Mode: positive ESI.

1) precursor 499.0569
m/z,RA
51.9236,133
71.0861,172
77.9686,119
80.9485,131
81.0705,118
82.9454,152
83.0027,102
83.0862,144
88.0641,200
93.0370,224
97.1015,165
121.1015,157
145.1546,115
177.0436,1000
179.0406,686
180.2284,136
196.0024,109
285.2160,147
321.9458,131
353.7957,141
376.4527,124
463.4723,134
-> Low-mass fragments fit 121.1015 C9H13+, 97.1015 C7H13+, 83.0862 C6H11+, 81.0705 C6H9+, 71.0861 C5H11+. No formula scored well. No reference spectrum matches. Eluted at 32.6 min.

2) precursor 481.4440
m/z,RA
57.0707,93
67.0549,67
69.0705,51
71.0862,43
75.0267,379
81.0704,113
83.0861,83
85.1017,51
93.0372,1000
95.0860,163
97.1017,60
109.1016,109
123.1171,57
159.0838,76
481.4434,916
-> Low-mass fragments fit 123.1171 C9H15+, 109.1016 C8H13+, 97.1017 C7H13+, 95.0860 C7H11+, 85.1017 C6H13+, 83.0861 C6H11+, 81.0704 C6H9+, 69.0705 C5H9+, 67.0549 C5H7+. Ranked ion formulas (unconfirmed): C31H61OS+ (90% of fragment height). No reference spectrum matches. Eluted at 31.7 min.

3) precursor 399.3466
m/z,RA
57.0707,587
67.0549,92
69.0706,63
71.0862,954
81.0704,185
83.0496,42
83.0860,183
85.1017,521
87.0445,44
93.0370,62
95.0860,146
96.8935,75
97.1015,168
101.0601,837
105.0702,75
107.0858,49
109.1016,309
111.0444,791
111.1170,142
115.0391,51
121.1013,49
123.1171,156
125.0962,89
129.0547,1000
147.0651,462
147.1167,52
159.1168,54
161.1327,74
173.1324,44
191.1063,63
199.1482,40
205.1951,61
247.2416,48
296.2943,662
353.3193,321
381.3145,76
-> C24H47O4+; most likely C24H46O4 as [M+H]+. No structure assigned. Class: Fatty Acyls. Eluted at 32.4 min.
Candidates for C24H46O4 [M+H]+, with the chance of each: 16% bis(7-methyloctyl) hexanedioate, CC(C)CCCCCCOC(=O)CCCCC(=O)OCCCCCCC(C)C | 3% dinonyl hexanedioate, CCCCCCCCCOC(=O)CCCCC(=O)OCCCCCCCCC | 81% not listed
Peak assignments: 57.0707 C4H9+ | 67.0549 C5H7+ | 69.0706 C5H9+ | 71.0862 C5H11+ | 81.0704 C6H9+ | 83.0496 C5H7O+ | 83.0860 C6H11+ | 85.1017 C6H13+ | 87.0445 C4H7O2+ | 95.0860 C7H11+ | 97.1015 C7H13+ | 101.0601 C5H9O2+ | 105.0702 C8H9+ | 107.0858 C8H11+ | 109.1016 C8H13+ | 111.0444 C6H7O2+ | 111.1170 C8H15+ | 115.0391 C5H7O3+ | 121.1013 C9H13+ | 123.1171 C9H15+ | 125.0962 C8H13O+ | 129.0547 C6H9O3+ | 147.0651 C6H11O4+ | 147.1167 C11H15+ | 159.1168 C12H15+ | 161.1327 C12H17+ | 173.1324 C13H17+ | 199.1482 C15H19+ | 205.1951 C15H25+ (C9H22O4 lost)

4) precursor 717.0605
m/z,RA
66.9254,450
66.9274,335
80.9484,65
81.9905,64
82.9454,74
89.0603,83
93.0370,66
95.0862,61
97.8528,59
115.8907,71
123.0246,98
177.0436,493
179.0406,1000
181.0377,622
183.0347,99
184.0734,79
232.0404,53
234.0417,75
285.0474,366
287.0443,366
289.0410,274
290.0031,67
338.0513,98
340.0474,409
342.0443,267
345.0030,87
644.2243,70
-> Low-mass fragments fit 95.0862 C7H11+, 89.0603 C4H9O2+. No formula scored well. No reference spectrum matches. Eluted at 32.9 min.

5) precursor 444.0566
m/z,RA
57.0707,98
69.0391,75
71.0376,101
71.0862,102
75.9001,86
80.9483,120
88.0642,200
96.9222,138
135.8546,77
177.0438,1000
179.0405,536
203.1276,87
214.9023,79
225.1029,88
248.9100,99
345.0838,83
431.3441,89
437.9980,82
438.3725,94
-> Low-mass fragments fit 71.0862 C5H11+, 57.0707 C4H9+. No formula scored well. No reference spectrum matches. Eluted at 33.2 min.

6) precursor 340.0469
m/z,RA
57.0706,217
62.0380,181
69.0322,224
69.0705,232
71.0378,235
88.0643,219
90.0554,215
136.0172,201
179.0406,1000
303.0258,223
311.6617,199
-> Low-mass fragments fit 90.0554 C3H8NO2+, 69.0705 C5H9+, 57.0706 C4H9+. No formula scored well. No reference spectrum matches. Eluted at 32.2 min.

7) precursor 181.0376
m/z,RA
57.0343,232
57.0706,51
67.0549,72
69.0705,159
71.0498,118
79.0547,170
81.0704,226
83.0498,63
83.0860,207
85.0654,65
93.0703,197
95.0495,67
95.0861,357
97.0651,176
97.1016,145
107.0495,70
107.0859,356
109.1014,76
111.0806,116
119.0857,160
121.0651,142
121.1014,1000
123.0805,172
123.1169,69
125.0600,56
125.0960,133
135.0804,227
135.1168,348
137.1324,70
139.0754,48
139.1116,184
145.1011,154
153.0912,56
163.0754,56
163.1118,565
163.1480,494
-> Low-mass fragments fit 107.0495 C7H7O+, 71.0498 C4H7O+. No formula scored well. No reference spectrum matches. Eluted at 31.9 min.

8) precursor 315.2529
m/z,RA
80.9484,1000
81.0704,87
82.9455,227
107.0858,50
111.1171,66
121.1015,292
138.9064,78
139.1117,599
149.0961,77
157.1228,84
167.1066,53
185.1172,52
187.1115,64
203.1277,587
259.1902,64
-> C18H35O4+; most likely C18H34O4 as [M+H]+. No structure assigned. Class: Fatty Acyls. Eluted at 32.8 min.
Candidates for C18H34O4 [M+H]+, with the chance of each: 28% Dibutyl sebacate, CCCCOC(=O)CCCCCCCCC(=O)OCCCC | 6% bis(2-methylpropyl) decanedioate, CC(C)COC(=O)CCCCCCCCC(=O)OCC(C)C | 3% 1-O-butyl 10-O-(2-methylpropyl) decanedioate, CCCCOC(=O)CCCCCCCCC(=O)OCC(C)C | 63% not listed
Peak assignments: 81.0704 C6H9+ | 107.0858 C8H11+ | 111.1171 C8H15+ | 121.1015 C9H13+ (C9H22O4 lost) | 139.1117 C9H15O+ (C9H20O3 lost) | 149.0961 C10H13O+ (C8H22O3 lost) | 157.1228 C9H17O2+ (C9H18O2 lost) | 167.1066 C10H15O2+ (C8H20O2 lost) | 185.1172 C10H17O3+ (C8H18O lost) | 203.1277 C10H19O4+ (C8H16 lost) | 259.1902 C14H27O4+ (C4H8 lost)

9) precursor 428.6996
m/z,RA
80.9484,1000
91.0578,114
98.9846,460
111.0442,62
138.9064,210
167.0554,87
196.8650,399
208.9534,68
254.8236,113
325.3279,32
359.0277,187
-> Likely inorganic or metal-containing ion. Eluted at 32.0 min.

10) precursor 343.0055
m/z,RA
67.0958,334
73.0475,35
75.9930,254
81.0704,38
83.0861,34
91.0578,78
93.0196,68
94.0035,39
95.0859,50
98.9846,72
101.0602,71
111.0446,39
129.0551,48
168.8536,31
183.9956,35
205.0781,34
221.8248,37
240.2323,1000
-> Low-mass fragments fit 101.0602 C5H9O2+, 95.0859 C7H11+. No formula scored well. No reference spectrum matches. Eluted at 32.5 min.

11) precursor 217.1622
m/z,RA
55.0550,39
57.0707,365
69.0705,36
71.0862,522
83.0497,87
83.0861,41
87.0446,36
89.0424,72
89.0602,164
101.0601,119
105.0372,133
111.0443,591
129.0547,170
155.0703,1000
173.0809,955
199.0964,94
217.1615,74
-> Low-mass fragments fit 71.0862 C5H11+. No formula scored well. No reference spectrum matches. Eluted at 32.0 min.

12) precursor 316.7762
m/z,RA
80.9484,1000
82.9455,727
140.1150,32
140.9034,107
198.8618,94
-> Likely inorganic or metal-containing ion. Eluted at 32.2 min.

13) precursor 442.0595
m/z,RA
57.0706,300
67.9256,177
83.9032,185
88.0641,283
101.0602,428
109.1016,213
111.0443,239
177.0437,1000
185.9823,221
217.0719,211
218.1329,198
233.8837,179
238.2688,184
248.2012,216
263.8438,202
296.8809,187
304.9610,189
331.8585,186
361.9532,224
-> Low-mass fragments fit 111.0443 C6H7O2+, 109.1016 C8H13+, 101.0602 C5H9O2+, 57.0706 C4H9+. No formula scored well. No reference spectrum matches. Eluted at 32.3 min.

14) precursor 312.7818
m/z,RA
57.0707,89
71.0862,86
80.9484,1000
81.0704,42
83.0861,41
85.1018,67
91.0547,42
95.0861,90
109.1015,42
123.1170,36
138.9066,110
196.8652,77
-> Reads as salt cluster ion (Cl5Na6+). Eluted at 31.7 min.

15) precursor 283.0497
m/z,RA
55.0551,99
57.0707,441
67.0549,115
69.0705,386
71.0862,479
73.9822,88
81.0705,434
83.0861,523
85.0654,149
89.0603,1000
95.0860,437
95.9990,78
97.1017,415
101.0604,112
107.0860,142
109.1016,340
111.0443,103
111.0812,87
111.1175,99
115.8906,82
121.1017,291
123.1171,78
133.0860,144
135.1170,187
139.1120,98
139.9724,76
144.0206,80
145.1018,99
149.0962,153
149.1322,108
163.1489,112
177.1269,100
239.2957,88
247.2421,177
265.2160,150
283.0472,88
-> Low-mass fragments fit 133.0860 C6H13O3+, 111.0812 C7H11O+, 111.0443 C6H7O2+, 107.0860 C8H11+, 101.0604 C5H9O2+, 97.1017 C7H13+, 95.0860 C7H11+, 89.0603 C4H9O2+, 85.0654 C5H9O+, 83.0861 C6H11+, 81.0705 C6H9+, 71.0862 C5H11+, 69.0705 C5H9+, 67.0549 C5H7+, 57.0707 C4H9+. Commonly read as 89.0603 (polyethylene glycol unit), though other structures fit. Ranked ion formulas (unconfirmed): C9H17O6P2+ (81% of fragment height). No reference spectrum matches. Eluted at 31.7 min.

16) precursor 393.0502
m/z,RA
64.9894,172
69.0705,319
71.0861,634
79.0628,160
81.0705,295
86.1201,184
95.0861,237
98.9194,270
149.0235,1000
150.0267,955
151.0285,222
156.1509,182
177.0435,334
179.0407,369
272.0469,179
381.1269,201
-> Low-mass fragments fit 95.0861 C7H11+, 81.0705 C6H9+, 71.0861 C5H11+, 69.0705 C5H9+. No formula scored well. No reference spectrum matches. Eluted at 32.9 min.

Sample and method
Study organism: Bathymodiolus antarcticus|1684310
Instrument: Q Exactive
Preparation in this study: Gill filament tissue extracts analysed by UPLC-MS/MS on a Q Exactive.
Study design: Spatial metabolomics of deep-sea mussel gill tissue hosting intracellular symbiotic bacteria. The UPLC-MS/MS assay profiles gill filament extracts from several Bathymodiolus and related mussel species, alongside blanks.
Material: gill filament
Project: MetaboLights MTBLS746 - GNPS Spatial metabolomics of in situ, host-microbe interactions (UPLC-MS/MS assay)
Keywords: GNPS Metabolomics MetaboLights
